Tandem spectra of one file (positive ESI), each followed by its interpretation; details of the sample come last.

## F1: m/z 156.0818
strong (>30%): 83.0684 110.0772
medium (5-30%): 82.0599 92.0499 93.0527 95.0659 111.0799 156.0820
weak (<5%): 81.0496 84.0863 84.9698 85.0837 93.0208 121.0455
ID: Neutral losses: CH2O2 to 110.0772. Observed at 0.2 min.

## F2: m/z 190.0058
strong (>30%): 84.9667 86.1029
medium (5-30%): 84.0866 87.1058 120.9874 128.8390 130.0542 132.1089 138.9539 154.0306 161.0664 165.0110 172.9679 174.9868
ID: Neutral losses: HCl to 154.0306. Observed at 0.7 min.

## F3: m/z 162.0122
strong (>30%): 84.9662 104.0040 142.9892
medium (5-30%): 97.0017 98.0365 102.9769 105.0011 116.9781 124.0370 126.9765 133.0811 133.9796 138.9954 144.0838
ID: Neutral losses: H2O + NH3 to 126.9765. Observed at 1.3 min.

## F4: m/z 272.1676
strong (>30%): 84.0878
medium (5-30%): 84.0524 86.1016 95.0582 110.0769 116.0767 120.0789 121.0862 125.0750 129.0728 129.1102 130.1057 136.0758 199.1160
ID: Not annotated. Observed at 2.3 min.

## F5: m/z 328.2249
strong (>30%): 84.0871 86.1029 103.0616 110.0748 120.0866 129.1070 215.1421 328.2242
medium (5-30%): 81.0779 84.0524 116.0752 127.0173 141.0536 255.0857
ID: Ion formula probably C16H30N3O4+. The call may need more than this one scan. Some main peaks are unassigned, so the spectrum may be mixed. Observed at 2.4 min.

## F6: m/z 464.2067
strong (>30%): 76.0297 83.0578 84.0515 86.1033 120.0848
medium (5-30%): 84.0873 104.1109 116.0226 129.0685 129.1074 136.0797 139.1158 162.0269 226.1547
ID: No confident match or formula. Observed at 2.5 min.

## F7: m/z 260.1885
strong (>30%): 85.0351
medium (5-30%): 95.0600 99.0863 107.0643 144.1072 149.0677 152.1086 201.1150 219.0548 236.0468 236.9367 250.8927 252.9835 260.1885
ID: Neutral losses: C3H9N to 201.1150. Observed at 2.5 min.

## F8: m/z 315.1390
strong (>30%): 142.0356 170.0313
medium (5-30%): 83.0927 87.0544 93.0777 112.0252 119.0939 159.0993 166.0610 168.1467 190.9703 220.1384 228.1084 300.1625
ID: No annotation. Observed at 2.6 min.

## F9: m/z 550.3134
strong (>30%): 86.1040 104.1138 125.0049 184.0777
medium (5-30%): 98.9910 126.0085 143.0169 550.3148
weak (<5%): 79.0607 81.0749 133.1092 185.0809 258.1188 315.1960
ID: A weak lead: PC 18:1;O2, C26H50NO10P, [M+H-H2O]+. Some main peaks are unassigned, so the spectrum may be mixed. Observed at 2.9 min.

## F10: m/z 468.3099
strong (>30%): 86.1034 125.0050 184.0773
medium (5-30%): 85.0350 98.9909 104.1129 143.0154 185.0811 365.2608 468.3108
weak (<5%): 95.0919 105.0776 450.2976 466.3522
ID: Ion formula probably C22H47NO7P+. Some main peaks are unassigned, so the spectrum may be mixed. Observed at 3.3 min.

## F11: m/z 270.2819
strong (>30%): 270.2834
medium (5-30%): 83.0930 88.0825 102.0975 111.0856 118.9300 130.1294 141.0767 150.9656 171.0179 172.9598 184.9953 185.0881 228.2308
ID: Not annotated. Observed at 4.2 min.

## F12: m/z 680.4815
strong (>30%): 184.0768 [C12H10NO+] 251.0504 327.0806 383.1398 [C22H24O4P+] 439.2034 [C26H32O4P+] 495.2645 [C30H40O4P+] 551.3313 [C34H48O4P+] 607.3885
medium (5-30%): 86.1029 125.0053 328.0830 440.2047 496.2686 663.4587 [C42H64O4P+ (NH3 lost)]
ID: Ion formula probably C42H67NO4P+. Class: Organic phosphoric acids and derivatives. Observed at 4.5 min.

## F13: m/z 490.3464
strong (>30%): 249.0707 305.1325 [C17H22O3P+] 361.1949 [C21H30O3P+]
medium (5-30%): 91.0600 147.1228 173.0409 250.0746 306.1297 362.1990 417.2581 [C25H38O3P+ (C4H11N lost)] 418.2535 [C24H37NO3P+ (C5H12 lost)] 473.3170 [C29H46O3P+ (NH3 lost)]
weak (<5%): 85.1083 474.3248
ID: Ion formula probably C29H49NO3P+. Observed at 4.8 min.
Ranked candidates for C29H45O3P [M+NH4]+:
  CC(C)(C)c1ccc(OP(C)(=O)Oc2ccc(C(C)(C)C)cc2C(C)(C)C)c(C(C)(C)C)c1 28%
  bis(2,4-ditert-butylphenyl) methyl phosphite, COP(Oc1ccc(C(C)(C)C)cc1C(C)(C)C)Oc1ccc(C(C)(C)C)cc1C(C)(C)C 14%
  Cc1cc(C(C)(C)C)c(OP(O)Oc2ccc(C(C)(C)C)cc2C(C)(C)C)c(C(C)(C)C)c1 5%
  none of these 53%

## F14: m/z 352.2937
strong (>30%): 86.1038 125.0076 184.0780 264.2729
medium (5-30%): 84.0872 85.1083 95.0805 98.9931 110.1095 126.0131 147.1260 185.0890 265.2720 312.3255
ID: Unknown. Observed at 4.9 min.

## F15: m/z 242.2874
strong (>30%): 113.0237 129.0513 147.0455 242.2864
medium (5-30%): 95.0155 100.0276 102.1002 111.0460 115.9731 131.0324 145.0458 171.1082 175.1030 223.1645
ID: No annotation. Observed at 5.0 min.

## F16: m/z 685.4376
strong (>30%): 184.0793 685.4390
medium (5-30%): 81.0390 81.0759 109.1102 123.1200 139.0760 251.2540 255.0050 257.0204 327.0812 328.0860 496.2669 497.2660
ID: Ion formula probably C42H63NaO4P+. This ion alone may not settle the call. Observed at 5.0 min.

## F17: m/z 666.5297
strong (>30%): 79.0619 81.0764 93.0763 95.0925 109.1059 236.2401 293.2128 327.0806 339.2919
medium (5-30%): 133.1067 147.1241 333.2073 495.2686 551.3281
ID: Ion formula probably C39H72NO7+. Some main peaks are unassigned, so the spectrum may be mixed. Observed at 5.0 min.

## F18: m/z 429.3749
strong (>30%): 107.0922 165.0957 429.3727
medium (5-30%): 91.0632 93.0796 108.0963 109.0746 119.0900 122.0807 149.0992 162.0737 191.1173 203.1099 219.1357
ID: The ion is C29H49O2+. A better scan would help confirm this. Some main peaks are unassigned, so the spectrum may be mixed. Observed at 5.1 min.

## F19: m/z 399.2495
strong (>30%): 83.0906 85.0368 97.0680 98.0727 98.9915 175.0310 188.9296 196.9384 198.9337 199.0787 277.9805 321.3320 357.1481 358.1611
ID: Ion formula probably C18H40O7P+. The call may need more than this one scan. Observed at 5.3 min.

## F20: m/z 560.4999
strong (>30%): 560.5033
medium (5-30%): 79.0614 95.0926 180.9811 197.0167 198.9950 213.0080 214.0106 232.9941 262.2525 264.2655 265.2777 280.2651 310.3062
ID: The ion is C34H67NNaO3+. This ion alone may not settle the call. Observed at 5.3 min.

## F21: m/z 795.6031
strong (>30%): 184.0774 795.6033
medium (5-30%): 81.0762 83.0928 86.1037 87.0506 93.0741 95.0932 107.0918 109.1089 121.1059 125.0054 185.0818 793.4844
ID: Probably SM 40:5;O3, C45H83N2O7P, as [M+H]+. Observed at 5.4 min.

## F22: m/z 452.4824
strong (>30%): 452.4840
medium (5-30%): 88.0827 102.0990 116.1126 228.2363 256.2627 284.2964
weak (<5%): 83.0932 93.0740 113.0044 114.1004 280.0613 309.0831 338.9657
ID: Ion formula probably C30H62NO+. A better scan would help confirm this. Observed at 5.6 min.

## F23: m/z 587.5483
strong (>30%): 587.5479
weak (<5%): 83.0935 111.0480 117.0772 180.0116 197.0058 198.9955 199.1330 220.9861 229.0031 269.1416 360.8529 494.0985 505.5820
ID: The ion is C36H72N2NaO2+. This ion alone may not settle the call. Observed at 5.8 min.

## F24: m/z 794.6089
strong (>30%): 184.0776 [C12H10NO+]
medium (5-30%): 86.1033 125.0060
weak (<5%): 81.0756 83.0934 104.1142 185.0823 794.6003 [precursor]
ID: Likely formula C46H84NO7P ([M+H]+, ion C46H85NO7P+). Class: Glycerophospholipids. A better scan would help confirm this. Observed at 6.1 min.

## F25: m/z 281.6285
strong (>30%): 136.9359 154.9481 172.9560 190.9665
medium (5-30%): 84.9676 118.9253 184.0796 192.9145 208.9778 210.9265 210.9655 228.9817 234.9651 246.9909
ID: Likely inorganic or metal-containing ion. A better scan would help confirm this. Observed at 6.3 min.

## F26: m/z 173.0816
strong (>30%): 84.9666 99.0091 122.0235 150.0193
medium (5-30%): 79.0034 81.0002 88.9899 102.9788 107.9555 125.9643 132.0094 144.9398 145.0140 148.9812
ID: Ion formula probably C8H13O4+. Some main peaks are unassigned, so the spectrum may be mixed. Observed at 7.0 min.

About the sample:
Acquired on: impact
Method: aqueous extract, LC-MS positive
Run type: pooled QC
Study: Leishmania major ear infection Apr 2017
Repository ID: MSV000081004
